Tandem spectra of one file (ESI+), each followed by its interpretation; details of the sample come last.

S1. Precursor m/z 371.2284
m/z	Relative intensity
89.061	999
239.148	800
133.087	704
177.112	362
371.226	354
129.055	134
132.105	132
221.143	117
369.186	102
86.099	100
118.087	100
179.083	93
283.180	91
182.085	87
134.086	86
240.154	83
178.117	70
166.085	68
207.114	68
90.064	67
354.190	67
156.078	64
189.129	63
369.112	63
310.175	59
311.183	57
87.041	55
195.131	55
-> Main product ions: 177.112 C8H17O4+, 133.087 C6H13O3+, 129.055 C6H9O3+, 89.061 C4H9O2+. Tentative composition C16H35O9+. Observed at 0.8 min.

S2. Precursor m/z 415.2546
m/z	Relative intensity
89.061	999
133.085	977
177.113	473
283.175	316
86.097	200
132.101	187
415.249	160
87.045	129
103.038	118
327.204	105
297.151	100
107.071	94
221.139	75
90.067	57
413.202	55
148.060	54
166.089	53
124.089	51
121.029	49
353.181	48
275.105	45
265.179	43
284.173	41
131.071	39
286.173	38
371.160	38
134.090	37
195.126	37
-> Low-mass fragments fit 107.071 C4H11O3+, 86.097 C5H12N+. Possible markers: 86.097 (leucine or isoleucine immonium). No formula scored well. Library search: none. Observed at 0.8 min.

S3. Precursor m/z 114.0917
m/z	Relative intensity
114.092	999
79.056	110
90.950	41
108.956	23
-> Precursor loses H2O + NH3 to 79.056. Tentative composition C6H12NO+. Observed at 0.8 min.

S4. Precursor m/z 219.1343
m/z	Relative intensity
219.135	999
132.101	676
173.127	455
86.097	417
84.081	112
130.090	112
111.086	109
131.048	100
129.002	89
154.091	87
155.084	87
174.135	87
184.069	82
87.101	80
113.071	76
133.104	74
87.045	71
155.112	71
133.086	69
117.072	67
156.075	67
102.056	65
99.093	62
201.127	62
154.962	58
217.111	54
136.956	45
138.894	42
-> Ion formula C9H19N2O4+; adduct and structure open. Observed at 0.8 min.

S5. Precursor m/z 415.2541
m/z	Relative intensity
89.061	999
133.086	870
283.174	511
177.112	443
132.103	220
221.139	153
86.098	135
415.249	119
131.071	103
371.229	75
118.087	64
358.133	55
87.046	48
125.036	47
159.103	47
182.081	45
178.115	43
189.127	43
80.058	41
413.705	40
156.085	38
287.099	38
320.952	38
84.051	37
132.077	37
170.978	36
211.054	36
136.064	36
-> Low-mass fragments fit 133.086 C6H13O3+, 132.103 C6H14NO2+, 131.071 C6H11O3+, 118.087 C5H12NO2+, 89.061 C4H9O2+. Possible markers: 133.086 (polyethylene glycol unit), 89.061 (polyethylene glycol unit). No formula scored well. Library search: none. Observed at 0.8 min.

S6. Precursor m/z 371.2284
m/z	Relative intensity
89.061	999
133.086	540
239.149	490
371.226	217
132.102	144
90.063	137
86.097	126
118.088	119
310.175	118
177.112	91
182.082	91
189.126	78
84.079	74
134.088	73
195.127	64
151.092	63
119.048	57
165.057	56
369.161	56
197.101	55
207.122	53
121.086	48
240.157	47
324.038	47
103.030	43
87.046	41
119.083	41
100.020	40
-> Low-mass fragments fit 132.102 C6H14NO2+, 86.097 C5H12N+. No formula scored well. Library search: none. Observed at 0.8 min.

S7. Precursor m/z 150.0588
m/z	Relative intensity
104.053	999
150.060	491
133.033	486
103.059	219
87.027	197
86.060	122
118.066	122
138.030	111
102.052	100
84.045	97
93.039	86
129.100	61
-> Precursor loses NH3 to 133.033, CH2O2 to 104.053. Fragment formulas: 104.053 C4H10NS+, 87.027 C4H7S+, 86.060 C4H8NO+, 84.045 C4H6NO+. [M+H]+ of C5H11NO2S; best candidate, uncertain: Methionine, CSCCC(N)C(=O)O. Class: Carboxylic acids and derivatives. Observed at 0.8 min.
Candidates for C5H11NO2S [M+H]+, with the chance of each: Methionine, CSCCC(N)C(=O)O (0.56); not listed (0.44)

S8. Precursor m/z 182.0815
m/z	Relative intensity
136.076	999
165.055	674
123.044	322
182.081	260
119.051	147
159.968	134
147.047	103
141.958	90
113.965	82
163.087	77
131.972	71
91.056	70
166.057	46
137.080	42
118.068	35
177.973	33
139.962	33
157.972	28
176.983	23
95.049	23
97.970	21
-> Precursor loses NH3 to 165.055, CH2O2 to 136.076. Tyrosine, NC(Cc1ccc(O)cc1)C(=O)O; C9H11NO3, [M+H]+. No standard was run. Class: Carboxylic acids and derivatives. This scan alone may not settle the call. Observed at 0.8 min.
Candidates for C9H11NO3 [M+H]+, with the chance of each: Tyrosine, NC(Cc1ccc(O)cc1)C(=O)O (0.91); not listed (0.09)

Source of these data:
Sample origin: Homo sapiens
Instrument: maXis
Study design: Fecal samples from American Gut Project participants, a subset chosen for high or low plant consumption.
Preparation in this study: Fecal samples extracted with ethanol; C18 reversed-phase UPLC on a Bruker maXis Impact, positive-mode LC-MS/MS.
Extract: ethanol
Material: feces
Method: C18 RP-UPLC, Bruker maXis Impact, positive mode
Study: AGP high/low plant consumption subset
